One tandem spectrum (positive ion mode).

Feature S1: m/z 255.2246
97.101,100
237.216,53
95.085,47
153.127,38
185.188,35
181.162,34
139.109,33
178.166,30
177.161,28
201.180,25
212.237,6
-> Mass differences fit H2O to 237.216. No formula scored well. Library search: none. Observed at 5.8 min.

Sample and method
Sample origin: Homo sapiens
Mass spectrometer: maXis
Preparation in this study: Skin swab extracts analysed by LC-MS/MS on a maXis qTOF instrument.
Material: skin swab extract
Dataset: skin swabs
